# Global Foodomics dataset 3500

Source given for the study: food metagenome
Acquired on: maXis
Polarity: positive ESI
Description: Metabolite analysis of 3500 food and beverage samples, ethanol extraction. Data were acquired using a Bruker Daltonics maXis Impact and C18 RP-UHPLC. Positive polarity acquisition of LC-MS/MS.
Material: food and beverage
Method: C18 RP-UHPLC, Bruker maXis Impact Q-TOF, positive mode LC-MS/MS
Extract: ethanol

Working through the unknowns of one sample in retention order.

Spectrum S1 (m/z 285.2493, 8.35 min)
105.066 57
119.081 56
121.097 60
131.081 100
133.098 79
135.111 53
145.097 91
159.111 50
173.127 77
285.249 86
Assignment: Low-mass fragments fit 135.111 C5H15N2O2+.

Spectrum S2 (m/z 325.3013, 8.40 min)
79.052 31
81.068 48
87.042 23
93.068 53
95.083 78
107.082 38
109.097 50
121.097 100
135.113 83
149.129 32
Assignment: Unassigned.

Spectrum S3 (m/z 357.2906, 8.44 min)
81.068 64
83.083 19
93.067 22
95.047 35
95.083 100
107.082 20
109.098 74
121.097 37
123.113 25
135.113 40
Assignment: Not annotated.

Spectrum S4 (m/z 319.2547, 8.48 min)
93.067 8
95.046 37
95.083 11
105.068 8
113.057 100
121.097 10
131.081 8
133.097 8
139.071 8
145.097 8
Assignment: Unassigned.

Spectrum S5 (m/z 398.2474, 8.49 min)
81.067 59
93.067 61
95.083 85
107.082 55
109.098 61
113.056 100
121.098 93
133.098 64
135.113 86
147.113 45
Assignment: Unknown.

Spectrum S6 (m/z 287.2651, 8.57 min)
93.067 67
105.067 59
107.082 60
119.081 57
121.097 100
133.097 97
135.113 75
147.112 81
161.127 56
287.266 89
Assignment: No annotation.

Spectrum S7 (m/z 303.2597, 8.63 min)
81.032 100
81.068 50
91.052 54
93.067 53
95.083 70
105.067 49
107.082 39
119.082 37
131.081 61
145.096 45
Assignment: No confident match or formula.

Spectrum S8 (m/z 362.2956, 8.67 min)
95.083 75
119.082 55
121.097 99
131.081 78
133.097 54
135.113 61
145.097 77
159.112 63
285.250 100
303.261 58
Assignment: Low-mass fragments fit 131.081 C5H11N2O2+.

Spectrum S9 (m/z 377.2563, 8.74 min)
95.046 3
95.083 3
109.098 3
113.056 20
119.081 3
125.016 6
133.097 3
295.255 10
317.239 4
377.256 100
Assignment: No confident match or formula.

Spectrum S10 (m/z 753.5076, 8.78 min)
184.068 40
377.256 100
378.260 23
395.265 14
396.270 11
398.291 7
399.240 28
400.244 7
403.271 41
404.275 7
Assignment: Tentative composition C42H74O9P+.

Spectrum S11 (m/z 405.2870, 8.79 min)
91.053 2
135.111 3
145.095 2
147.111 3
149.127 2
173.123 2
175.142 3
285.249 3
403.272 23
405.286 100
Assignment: Low-mass fragments fit 149.127 C6H17N2O2+, 147.111 C6H15N2O2+, 135.111 C5H15N2O2+, 91.053 C7H7+.

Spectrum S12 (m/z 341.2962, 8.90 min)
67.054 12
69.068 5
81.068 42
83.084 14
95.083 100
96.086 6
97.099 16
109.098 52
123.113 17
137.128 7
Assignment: Low-mass fragments fit 69.068 C5H9+, 67.054 C5H7+.

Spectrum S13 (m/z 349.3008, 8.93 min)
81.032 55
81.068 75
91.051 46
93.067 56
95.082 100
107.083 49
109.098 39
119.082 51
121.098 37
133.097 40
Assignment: Not annotated.

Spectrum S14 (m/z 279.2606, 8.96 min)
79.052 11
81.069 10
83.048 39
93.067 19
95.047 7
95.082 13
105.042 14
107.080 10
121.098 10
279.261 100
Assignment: Not annotated.

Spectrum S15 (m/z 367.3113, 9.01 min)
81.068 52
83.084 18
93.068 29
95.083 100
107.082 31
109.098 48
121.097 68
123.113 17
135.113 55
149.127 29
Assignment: Low-mass fragments fit 149.127 C6H17N2O2+.

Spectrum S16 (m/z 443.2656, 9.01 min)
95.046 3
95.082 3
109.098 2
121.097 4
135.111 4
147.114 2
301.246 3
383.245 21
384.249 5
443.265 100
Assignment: Low-mass fragments fit 135.111 C5H15N2O2+.

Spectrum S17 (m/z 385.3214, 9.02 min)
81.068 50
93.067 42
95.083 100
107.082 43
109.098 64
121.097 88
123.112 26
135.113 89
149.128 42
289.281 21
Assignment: No confident match or formula.

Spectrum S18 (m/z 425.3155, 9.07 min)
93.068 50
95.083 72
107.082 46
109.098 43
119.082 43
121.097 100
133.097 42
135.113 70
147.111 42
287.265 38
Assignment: No confident match or formula.

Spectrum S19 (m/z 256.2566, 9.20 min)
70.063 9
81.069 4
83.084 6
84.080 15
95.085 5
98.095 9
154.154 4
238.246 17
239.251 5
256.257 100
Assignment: No confident match or formula.

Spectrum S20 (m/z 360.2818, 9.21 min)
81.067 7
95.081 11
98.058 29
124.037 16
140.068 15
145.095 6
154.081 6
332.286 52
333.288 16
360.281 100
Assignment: Mass differences fit CO to 332.286. Low-mass fragments fit 145.095 C6H13N2O2+.

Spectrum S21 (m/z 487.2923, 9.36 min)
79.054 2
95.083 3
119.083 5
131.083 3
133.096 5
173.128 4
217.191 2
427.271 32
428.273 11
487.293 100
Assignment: Low-mass fragments fit 133.096 C5H13N2O2+, 79.054 C6H7+.

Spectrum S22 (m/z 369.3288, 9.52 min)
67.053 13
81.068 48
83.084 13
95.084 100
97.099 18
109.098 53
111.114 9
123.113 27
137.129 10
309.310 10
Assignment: Low-mass fragments fit 83.084 C6H11+, 67.053 C5H7+.

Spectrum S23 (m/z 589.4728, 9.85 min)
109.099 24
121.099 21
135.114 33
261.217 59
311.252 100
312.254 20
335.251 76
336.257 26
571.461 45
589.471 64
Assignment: Unassigned.

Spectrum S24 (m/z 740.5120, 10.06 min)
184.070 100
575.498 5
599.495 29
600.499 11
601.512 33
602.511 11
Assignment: Tentative composition C41H73NO8P+. The selected precursor is its M+2 isotope peak.

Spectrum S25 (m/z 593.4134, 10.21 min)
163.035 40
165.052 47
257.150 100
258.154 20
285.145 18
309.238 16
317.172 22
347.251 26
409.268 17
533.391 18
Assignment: Mass differences fit C2H4O2 to 533.391.

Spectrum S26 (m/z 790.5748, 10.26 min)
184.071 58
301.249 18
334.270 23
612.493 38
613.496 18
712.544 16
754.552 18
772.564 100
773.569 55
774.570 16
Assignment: Tentative composition C44H82NNaO7P+. Class: Glycerophospholipids. A better scan would help confirm this.
Peaks:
  773.569 = C44H81NNaO6P+•

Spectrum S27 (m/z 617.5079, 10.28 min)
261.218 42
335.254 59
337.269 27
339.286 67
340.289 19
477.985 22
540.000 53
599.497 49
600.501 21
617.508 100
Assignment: Unassigned.

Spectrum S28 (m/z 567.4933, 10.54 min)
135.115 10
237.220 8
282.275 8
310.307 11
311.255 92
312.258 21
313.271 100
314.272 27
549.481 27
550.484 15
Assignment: Mass differences fit H2O to 549.481.

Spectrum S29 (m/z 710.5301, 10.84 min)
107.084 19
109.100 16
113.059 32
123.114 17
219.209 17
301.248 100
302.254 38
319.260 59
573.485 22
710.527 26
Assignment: Low-mass fragments fit 109.100 C8H13+, 107.084 C8H11+.

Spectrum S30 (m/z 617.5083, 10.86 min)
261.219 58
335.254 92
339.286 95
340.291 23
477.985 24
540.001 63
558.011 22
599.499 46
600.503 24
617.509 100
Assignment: Unknown.

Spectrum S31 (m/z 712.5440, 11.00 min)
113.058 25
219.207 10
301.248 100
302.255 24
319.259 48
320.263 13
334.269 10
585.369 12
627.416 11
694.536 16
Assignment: Not annotated.

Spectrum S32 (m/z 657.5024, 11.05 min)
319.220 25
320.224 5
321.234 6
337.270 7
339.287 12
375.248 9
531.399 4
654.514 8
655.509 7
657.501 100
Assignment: Ion formula C39H70NaO6+; adduct and structure open.

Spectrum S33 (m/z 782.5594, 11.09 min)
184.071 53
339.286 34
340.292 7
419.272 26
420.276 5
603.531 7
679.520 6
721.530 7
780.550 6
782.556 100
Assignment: Tentative composition C44H79NO8P+. The selected precursor is its M+2 isotope peak.

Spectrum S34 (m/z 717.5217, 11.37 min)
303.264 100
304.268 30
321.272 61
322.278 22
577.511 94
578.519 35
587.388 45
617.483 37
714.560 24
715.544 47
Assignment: Unknown.
